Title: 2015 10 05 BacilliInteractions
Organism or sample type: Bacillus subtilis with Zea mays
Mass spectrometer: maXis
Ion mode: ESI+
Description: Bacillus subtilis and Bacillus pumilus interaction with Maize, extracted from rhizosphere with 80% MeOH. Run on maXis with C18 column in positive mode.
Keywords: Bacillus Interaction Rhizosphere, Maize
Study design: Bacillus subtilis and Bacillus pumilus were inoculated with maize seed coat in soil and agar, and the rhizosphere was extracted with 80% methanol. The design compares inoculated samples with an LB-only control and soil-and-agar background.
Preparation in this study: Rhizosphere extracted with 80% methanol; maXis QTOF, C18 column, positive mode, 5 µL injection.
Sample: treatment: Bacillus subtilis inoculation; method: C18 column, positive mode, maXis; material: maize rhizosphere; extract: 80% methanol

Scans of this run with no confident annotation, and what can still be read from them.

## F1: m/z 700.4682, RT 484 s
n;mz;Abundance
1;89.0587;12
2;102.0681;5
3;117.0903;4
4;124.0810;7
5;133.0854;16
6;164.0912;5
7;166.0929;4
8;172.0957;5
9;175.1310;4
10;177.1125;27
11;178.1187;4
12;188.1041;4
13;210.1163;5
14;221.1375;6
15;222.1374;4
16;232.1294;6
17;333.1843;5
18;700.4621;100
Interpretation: Fragments with one fitting formula: 89.0587 C4H9O2+.

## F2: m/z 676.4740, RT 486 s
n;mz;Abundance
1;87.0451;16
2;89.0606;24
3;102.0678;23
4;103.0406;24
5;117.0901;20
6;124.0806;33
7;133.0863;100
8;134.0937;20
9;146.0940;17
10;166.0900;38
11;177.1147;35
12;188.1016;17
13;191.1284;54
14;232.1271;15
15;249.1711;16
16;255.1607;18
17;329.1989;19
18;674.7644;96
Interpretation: Fragments with one fitting formula: 89.0606 C4H9O2+, 87.0451 C4H7O2+.

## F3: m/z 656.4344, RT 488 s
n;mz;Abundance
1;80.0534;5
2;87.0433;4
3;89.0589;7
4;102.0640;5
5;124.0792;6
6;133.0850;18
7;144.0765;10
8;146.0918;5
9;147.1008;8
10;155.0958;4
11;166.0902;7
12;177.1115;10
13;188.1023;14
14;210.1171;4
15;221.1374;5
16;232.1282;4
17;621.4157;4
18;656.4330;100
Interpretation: Fragments with one fitting formula: 146.0918 C5H12N3O2+, 89.0589 C4H9O2+, 87.0433 C4H7O2+.

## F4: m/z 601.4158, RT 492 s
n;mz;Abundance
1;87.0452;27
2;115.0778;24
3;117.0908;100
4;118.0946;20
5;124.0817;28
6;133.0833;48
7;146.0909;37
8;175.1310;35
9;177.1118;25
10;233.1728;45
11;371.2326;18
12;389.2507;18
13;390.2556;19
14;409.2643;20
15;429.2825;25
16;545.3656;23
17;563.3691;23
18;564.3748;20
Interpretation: Fragments with one fitting formula: 87.0452 C4H7O2+.

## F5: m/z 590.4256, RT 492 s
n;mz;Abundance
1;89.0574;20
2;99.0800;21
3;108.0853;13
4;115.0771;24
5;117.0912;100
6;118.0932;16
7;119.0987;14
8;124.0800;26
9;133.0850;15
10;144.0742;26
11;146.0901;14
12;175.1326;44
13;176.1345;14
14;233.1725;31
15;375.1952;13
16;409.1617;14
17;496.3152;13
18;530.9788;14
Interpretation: Unassigned.

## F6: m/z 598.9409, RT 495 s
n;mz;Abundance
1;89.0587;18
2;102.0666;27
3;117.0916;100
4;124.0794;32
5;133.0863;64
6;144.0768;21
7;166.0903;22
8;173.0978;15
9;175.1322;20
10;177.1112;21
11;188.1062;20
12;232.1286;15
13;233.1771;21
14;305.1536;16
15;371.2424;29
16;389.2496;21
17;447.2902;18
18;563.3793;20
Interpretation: Fragments with one fitting formula: 89.0587 C4H9O2+.

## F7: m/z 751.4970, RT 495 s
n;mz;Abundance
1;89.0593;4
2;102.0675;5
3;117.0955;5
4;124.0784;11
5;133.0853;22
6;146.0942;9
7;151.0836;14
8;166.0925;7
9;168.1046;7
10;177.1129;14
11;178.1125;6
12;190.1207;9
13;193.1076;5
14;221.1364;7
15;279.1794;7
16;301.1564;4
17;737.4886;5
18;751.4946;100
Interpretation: Fragments with one fitting formula: 89.0593 C4H9O2+.

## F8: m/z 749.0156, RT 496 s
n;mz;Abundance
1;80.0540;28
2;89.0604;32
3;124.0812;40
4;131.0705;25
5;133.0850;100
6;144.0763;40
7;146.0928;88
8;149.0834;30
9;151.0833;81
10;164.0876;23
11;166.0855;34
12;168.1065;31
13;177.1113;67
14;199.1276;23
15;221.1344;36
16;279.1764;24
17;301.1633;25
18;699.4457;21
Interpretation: Fragments with one fitting formula: 89.0604 C4H9O2+.

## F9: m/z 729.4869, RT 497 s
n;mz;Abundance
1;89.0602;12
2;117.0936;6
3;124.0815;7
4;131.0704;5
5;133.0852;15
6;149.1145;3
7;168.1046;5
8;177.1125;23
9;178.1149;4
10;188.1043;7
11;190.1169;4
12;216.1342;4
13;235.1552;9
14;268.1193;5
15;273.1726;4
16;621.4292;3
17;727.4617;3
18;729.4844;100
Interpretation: Fragments with one fitting formula: 89.0602 C4H9O2+.

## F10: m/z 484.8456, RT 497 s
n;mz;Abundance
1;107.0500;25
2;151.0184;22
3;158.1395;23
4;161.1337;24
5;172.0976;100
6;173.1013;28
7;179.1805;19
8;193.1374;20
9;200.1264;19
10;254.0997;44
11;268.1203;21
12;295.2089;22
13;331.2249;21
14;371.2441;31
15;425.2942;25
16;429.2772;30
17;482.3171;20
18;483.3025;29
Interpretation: Fragments with one fitting formula: 161.1337 C12H17+, 158.1395 C6H16N5+.

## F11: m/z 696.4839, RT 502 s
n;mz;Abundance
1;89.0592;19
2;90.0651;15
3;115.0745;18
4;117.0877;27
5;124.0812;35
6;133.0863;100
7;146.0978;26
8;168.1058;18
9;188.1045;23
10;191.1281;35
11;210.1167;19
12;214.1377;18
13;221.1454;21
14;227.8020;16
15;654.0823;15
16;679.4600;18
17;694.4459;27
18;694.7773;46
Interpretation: Neutral losses: NH3 to 679.4600. Fragments with one fitting formula: 146.0978 C10H12N+, 89.0592 C4H9O2+.

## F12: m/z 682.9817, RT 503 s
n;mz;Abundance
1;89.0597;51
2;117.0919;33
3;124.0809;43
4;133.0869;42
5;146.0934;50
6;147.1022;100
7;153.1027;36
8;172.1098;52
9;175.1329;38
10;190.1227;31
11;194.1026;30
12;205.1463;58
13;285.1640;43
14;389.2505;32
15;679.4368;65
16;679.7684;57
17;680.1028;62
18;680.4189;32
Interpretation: Fragments with one fitting formula: 117.0919 C6H13O2+, 89.0597 C4H9O2+.

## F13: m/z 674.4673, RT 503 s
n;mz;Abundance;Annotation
1;89.0610;100;C4H9O2+
2;117.0900;44;C6H13O2+
3;124.0801;52;
4;133.0875;63;
5;144.0756;49;
6;147.1014;41;C7H15O3+
7;166.0907;71;
8;177.1141;46;
9;188.1072;80;C12H14NO+
10;205.1425;47;C10H21O4+
11;221.1381;36;C10H21O5+
12;233.1782;32;
13;254.1438;38;
14;255.1563;41;
15;361.2243;30;C18H33O7+
16;409.2660;37;
17;641.4359;32;
18;670.9261;34;
Interpretation: Ion formula probably C32H68NO13+. The call may need more than this one scan.

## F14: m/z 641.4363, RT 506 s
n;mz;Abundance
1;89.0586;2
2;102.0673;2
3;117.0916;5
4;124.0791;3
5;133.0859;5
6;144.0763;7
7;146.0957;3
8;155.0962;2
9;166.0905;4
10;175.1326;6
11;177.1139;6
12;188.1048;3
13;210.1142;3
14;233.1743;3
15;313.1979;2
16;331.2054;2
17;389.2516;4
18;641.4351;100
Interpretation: Fragments with one fitting formula: 144.0763 C5H10N3O2+, 89.0586 C4H9O2+.

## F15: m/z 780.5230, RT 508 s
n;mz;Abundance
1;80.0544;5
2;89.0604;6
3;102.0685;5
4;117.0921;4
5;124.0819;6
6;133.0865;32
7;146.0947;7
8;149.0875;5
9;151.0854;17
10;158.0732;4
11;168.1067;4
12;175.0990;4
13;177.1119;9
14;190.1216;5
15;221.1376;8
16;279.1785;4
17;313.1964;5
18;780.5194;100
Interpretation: Fragments with one fitting formula: 117.0921 C6H13O2+, 89.0604 C4H9O2+.

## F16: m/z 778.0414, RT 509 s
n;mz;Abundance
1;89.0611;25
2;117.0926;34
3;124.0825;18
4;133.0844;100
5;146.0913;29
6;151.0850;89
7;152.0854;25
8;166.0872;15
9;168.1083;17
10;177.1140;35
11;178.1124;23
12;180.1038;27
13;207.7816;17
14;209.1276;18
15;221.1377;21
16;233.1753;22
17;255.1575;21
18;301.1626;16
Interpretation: Fragments with one fitting formula: 146.0913 C5H12N3O2+, 89.0611 C4H9O2+.

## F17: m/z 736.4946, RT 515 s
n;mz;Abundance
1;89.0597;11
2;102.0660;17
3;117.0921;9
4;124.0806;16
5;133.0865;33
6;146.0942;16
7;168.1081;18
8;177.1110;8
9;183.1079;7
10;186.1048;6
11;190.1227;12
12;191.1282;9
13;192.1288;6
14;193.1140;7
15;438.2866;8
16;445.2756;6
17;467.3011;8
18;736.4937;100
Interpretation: Fragments with one fitting formula: 117.0921 C6H13O2+, 89.0597 C4H9O2+.

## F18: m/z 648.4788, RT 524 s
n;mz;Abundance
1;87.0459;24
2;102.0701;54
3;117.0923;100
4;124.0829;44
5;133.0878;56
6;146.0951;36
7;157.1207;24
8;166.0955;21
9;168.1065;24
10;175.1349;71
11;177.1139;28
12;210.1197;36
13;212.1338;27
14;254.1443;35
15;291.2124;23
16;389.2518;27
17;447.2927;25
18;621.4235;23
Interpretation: Fragments with one fitting formula: 117.0923 C6H13O2+.

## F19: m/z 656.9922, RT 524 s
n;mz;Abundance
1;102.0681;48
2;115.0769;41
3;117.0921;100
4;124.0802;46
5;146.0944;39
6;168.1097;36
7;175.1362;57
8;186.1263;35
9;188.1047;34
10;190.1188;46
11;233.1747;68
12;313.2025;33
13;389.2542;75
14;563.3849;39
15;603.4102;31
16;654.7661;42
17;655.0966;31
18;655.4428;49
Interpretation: Fragments with one fitting formula: 117.0921 C6H13O2+, 115.0769 C6H11O2+.

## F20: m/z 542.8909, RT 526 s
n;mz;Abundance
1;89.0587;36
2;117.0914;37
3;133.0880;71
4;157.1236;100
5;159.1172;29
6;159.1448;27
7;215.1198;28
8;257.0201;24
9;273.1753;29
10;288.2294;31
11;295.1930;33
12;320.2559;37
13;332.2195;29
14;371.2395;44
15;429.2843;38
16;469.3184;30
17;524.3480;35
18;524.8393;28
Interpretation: Fragments with one fitting formula: 159.1172 C12H15+, 157.1236 C9H17O2+, 89.0587 C4H9O2+.

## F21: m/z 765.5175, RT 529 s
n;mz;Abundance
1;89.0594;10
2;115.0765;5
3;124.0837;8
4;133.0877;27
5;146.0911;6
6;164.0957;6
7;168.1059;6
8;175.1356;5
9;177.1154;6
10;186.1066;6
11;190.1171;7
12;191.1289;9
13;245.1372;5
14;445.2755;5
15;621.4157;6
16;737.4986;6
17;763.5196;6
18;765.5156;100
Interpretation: Fragments with one fitting formula: 115.0765 C6H11O2+, 89.0594 C4H9O2+.

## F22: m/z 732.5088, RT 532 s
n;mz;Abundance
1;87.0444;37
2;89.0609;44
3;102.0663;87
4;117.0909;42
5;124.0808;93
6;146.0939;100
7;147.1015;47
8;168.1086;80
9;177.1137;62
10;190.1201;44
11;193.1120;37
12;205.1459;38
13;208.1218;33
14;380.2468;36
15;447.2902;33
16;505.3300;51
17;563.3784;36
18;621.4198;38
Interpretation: Fragments with one fitting formula: 89.0609 C4H9O2+, 87.0444 C4H7O2+.

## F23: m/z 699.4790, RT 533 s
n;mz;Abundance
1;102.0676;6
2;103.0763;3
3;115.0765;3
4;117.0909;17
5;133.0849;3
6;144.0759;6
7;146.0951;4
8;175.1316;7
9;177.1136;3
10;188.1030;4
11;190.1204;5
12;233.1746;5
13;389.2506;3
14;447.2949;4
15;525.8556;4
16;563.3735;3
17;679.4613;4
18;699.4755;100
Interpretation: Fragments with one fitting formula: 144.0759 C5H10N3O2+, 115.0765 C6H11O2+, 103.0763 C5H11O2+.

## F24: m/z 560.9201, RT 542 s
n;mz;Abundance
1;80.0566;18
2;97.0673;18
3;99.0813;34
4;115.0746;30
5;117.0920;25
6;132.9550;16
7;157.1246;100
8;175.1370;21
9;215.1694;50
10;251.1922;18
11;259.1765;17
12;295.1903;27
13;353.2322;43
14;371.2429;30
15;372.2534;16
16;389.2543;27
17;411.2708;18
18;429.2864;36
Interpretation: Fragments with one fitting formula: 117.0920 C6H13O2+, 99.0813 C6H11O+.

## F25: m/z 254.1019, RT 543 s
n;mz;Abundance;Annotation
1;86.0604;9;C4H8NO+ loss of C8H8O4
2;86.9722;9;
3;87.0448;100;C4H7O2+ loss of C8H9NO3
4;88.0526;9;
5;89.0500;10;
6;92.0486;7;C6H6N+ loss of C6H10O5
7;106.0574;7;
8;108.0446;7;C6H6NO+ loss of C6H10O4
9;112.0748;15;C6H10NO+ loss of C6H6O4
10;115.9655;9;
11;120.0831;13;
12;136.1141;8;
13;165.1216;7;
14;172.0981;71;C8H14NO3+ loss of C4H2O2
15;173.0985;8;
16;183.0535;6;
17;196.1122;10;
18;252.1886;6;
Interpretation: Ion formula probably C12H16NO5+.
